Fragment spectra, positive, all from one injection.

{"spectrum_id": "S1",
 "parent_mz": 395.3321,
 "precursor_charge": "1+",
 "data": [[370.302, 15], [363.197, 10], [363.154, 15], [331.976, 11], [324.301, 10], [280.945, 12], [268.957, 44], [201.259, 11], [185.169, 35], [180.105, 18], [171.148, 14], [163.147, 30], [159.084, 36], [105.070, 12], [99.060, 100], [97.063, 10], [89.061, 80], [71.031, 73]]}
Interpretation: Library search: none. No formula scored well. Retention time: 16.2 min.

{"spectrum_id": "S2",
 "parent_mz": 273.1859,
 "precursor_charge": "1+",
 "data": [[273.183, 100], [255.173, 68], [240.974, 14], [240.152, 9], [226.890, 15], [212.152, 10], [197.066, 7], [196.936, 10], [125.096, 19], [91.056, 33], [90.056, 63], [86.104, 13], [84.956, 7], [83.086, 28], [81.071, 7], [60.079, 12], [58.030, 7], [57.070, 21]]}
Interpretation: Tentative composition C18H25O2+. Retention time: 16.1 min.

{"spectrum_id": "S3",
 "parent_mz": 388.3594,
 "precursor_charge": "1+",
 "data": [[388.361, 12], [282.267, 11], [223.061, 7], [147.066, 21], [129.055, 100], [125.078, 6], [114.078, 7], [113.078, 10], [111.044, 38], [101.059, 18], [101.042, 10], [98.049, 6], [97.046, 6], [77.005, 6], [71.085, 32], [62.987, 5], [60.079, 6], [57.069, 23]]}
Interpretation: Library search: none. No formula scored well. Retention time: 16.2 min.

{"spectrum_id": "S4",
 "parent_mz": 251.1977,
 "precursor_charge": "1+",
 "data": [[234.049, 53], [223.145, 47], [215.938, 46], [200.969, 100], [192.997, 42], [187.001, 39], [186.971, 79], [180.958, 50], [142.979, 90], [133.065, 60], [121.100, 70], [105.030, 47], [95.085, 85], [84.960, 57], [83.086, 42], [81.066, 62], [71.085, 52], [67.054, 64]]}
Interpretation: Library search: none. No formula scored well. Retention time: 16.0 min.

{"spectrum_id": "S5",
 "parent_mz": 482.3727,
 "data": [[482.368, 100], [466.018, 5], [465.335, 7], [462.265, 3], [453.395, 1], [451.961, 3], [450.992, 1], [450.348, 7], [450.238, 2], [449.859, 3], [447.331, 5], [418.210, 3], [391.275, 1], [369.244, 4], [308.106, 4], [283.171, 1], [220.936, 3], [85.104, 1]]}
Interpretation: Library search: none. No formula scored well. Mass differences fit CH4O to 450.348, H2O + NH3 to 447.331. Retention time: 16.1 min.

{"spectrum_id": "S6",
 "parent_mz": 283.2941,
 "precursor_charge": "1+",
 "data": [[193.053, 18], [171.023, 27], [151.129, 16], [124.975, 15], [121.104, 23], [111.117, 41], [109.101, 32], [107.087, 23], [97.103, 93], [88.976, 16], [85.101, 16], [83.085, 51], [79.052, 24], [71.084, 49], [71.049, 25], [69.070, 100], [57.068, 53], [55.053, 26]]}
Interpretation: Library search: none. No formula scored well. Retention time: 16.2 min.

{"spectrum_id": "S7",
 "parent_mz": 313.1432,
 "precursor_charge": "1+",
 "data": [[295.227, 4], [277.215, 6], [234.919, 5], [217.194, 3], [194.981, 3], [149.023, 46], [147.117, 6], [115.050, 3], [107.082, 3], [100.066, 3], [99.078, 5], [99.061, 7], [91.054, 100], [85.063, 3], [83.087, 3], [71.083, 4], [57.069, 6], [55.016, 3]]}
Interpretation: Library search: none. No formula scored well. Retention time: 16.2 min.

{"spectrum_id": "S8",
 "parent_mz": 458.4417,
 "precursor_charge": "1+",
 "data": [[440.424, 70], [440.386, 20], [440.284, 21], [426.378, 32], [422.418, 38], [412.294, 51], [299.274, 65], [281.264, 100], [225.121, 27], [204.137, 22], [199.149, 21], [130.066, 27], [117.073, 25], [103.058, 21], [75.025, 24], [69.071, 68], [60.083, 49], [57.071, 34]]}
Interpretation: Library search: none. No formula scored well. Mass differences fit 2 H2O to 422.418. Retention time: 16.2 min.

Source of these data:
MS platform: 6545 Q-TOF LC/MS
Run type: blank
Data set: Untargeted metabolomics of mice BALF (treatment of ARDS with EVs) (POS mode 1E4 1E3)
Tags: BALF, Mouse, ARDS, lung inflammation, Extracellular vesicles
